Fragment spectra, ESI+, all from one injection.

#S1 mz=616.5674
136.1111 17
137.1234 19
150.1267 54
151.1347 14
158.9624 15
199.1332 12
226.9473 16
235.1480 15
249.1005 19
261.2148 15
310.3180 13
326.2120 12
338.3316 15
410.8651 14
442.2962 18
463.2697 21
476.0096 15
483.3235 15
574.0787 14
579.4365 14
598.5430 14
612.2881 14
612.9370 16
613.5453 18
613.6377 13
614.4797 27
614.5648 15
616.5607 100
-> Best ion formula, uncertain: C38H75NNaO3+. Another ion of the same compound would help confirm this. RT = 821 s

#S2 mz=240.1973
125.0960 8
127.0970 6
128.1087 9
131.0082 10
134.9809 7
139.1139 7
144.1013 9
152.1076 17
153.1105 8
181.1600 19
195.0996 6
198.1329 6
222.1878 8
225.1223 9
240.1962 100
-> Best ion formula, uncertain: C14H26NO2+. RT = 803 s

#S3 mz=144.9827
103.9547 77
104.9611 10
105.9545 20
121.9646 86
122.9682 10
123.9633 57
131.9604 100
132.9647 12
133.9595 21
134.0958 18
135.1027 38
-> Likely inorganic or metal-containing ion. RT = 827 s

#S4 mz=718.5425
109.1032 14
111.1242 15
124.9988 14 C2H6O4P+
137.1327 15 C10H17+
150.1270 47 C10H16N+
184.0736 100
231.9453 14
264.2695 14 C18H34N+
265.2518 15 C18H33O+
288.9015 14
306.2783 21 C20H36NO+
331.2272 18 C21H31O3+
418.2599 15 C17H41NO8P+
496.3430 15 C24H51NO7P+
515.8997 17
575.5041 91 C37H67O4+
576.4988 36 C36H66NO4+
577.5158 86 C37H69O4+
578.5248 23 C33H73NO4P+
613.4949 15 C36H70O5P+
638.3491 19
656.5892 16
660.4092 13
715.6149 18
716.5395 27
716.7086 21
716.8099 17
718.5378 25 precursor
-> Best ion formula, uncertain: C39H77NO8P+. RT = 809 s

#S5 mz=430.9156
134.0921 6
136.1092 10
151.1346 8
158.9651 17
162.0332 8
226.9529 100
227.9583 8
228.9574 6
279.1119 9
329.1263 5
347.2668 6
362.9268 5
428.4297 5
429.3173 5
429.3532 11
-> Likely inorganic or metal-containing ion. RT = 868 s

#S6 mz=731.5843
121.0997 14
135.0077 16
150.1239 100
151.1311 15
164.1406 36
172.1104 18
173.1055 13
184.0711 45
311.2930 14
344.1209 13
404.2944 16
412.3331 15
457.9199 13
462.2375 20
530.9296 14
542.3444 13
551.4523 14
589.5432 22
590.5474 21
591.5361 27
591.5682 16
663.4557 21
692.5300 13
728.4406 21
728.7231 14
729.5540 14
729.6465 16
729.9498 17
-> Best ion formula, uncertain: C41H81NO7P+. The selected precursor is its M+1 isotope peak. RT = 843 s

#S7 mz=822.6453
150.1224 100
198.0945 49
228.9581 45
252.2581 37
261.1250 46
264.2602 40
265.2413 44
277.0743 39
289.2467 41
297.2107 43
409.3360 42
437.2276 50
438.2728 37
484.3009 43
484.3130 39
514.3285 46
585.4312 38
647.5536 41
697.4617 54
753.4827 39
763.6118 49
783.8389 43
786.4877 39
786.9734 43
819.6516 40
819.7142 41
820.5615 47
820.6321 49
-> Best ion formula, uncertain: C46H89NNaO9+. Another ion of the same compound would help confirm this. RT = 843 s

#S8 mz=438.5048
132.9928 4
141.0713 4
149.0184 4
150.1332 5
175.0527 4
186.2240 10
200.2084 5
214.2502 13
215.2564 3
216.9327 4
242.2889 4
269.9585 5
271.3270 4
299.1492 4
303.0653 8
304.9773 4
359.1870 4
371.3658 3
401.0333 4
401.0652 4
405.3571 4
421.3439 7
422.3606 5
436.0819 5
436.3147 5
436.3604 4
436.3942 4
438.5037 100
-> Best ion formula, uncertain: C30H64N+. RT = 858 s

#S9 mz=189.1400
106.9001 6
117.9624 7
119.0917 7
134.0974 35 C9H12N+ loss of C3H5N
134.9624 7
135.1028 22
145.0888 10
146.0982 6
147.9321 6
149.1196 69
150.1251 16
158.0955 7 C11H12N+ loss of CH5N
160.1137 5
161.1151 7
163.1271 8
173.1071 7 C11H13N2+ loss of CH4
174.0799 3
174.1191 10
175.1239 8 C11H15N2+ loss of CH2
189.1384 100 precursor
-> Likely formula C12H16N2 ([M+H]+, ion C12H17N2+). This scan alone may not settle the call. RT = 803 s.
Structure candidates for C12H16N2 [M+H]+, most likely first: 2-(N,2,4,6-tetramethylanilino)acetonitrile, Cc1cc(C)c(N(C)CC#N)c(C)c1: 27% | other: 73%

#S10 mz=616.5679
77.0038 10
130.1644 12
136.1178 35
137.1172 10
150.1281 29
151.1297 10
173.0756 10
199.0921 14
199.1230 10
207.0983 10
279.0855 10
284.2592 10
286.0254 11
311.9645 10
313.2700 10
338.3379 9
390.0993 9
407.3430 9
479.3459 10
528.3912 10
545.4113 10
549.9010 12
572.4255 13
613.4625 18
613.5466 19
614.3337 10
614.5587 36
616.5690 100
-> Best ion formula, uncertain: C38H75NNaO3+. Another ion of the same compound would help confirm this. RT = 822 s

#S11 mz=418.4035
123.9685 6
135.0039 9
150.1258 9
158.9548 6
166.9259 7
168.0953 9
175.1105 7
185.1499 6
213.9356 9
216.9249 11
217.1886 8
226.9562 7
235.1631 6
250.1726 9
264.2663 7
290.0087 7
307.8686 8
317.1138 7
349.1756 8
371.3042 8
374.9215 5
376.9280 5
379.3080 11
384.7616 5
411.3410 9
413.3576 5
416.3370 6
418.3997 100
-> Best ion formula, uncertain: C26H53NNaO+. Another ion of the same compound would help confirm this. RT = 809 s

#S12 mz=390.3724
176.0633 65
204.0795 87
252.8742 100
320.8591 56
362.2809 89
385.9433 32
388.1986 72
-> Best ion formula, uncertain: C24H49NNaO+. Another ion of the same compound would help confirm this. RT = 855 s

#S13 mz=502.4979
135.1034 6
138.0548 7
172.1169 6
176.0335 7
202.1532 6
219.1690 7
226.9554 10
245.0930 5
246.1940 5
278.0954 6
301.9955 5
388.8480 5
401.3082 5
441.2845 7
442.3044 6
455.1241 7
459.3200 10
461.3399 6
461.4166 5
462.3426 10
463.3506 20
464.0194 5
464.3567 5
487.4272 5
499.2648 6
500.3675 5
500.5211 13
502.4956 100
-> Best ion formula, uncertain: C32H65NNaO+. Another ion of the same compound would help confirm this. RT = 825 s

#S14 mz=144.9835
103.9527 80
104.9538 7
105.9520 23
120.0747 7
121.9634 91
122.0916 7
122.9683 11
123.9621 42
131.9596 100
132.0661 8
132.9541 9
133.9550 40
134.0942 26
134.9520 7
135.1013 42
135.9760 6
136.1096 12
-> Likely inorganic or metal-containing ion. RT = 861 s

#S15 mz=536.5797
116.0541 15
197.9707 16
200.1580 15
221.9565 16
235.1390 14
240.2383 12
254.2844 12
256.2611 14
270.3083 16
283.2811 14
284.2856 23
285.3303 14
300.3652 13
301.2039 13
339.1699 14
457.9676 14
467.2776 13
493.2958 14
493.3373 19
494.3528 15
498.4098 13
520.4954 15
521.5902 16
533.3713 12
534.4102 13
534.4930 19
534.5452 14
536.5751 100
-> Best ion formula, uncertain: C36H74NO+. This scan alone may not settle the call. Some main peaks are unassigned, so the spectrum may be mixed. RT = 854 s

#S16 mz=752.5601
86.0608 5 C4H8NO+
97.1022 6 C7H13+
109.0985 6
120.9678 10 C2H2O4P+
136.1109 5
150.1281 11 C10H16N+
164.0086 15
166.1220 7 C10H16NO+
172.1106 5
217.0974 5
239.2426 6
307.3414 6
337.1902 6
342.2227 7
344.9045 6
515.4872 5
527.4257 6
589.5541 15
685.4374 12
692.4986 6 C38H72NNaO6P+ loss of C3H8O
709.5135 19 C39H75NaO7P+ loss of C2H5N
710.5255 8
725.5586 5
748.5205 21
749.5205 17
749.5999 7
750.5417 19
752.5545 100 precursor
-> The ion is C41H80NNaO7P+. Another ion of the same compound would help confirm this. RT = 810 s

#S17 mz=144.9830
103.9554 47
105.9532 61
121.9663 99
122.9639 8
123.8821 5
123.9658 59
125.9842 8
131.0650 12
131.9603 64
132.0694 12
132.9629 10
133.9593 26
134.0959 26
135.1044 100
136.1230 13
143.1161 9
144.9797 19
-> Likely inorganic or metal-containing ion. RT = 820 s

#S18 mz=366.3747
264.2704 3 C18H34N+
284.2945 67 C18H38NO+ loss of C6H10
285.2974 8
366.3727 100 precursor
-> Likely N-cyclohexyloctadecanamide, CCCCCCCCCCCCCCCCCC(=O)NC1CCCCC1 or a close isomer (C24H47NO, [M+H]+). RT = 822 s.
Structure candidates for C24H47NO [M+H]+, most likely first: N-cyclohexyloctadecanamide, CCCCCCCCCCCCCCCCCC(=O)NC1CCCCC1: 74% | other: 26%

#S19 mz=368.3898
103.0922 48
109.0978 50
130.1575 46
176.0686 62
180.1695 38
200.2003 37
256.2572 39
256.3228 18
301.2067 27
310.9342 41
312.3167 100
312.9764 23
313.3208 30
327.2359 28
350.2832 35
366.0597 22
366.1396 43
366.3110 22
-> Best ion formula, uncertain: C24H50NO+. This scan alone may not settle the call. RT = 856 s

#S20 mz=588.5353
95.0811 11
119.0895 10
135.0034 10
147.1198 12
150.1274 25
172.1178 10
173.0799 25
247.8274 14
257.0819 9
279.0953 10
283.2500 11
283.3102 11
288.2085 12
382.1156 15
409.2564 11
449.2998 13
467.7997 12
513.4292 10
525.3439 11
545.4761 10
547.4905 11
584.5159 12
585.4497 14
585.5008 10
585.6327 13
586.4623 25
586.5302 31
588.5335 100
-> The ion is C36H71NNaO3+. Another ion of the same compound would help confirm this. RT = 826 s

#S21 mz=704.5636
135.1030 10 C6H15O3+
147.0112 13
150.1291 100 C10H16N+
151.1326 11
155.1787 11 C11H23+
158.9631 22
164.1446 16 C11H18N+
166.0631 12
184.0755 32 C12H10NO+
185.0742 12
226.9505 29
245.0867 10
247.2443 12 C18H31+
294.9336 10
362.9200 26
430.9128 20
535.4869 10
563.5363 57 C37H71O3+
564.5448 21
644.4983 11 C36H71NO6P+ loss of C3H8O
701.5251 15
701.5644 34
701.6619 14
702.5441 36
702.6089 11
702.6973 18
702.7860 11
704.5674 11
-> A weak lead: PE O-34:1, C39H78NO7P, [M+H]+. RT = 868 s

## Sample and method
Species: Lactobacillus fermentum
Instrument: maXis
Sample: material: biofilm extract
Project: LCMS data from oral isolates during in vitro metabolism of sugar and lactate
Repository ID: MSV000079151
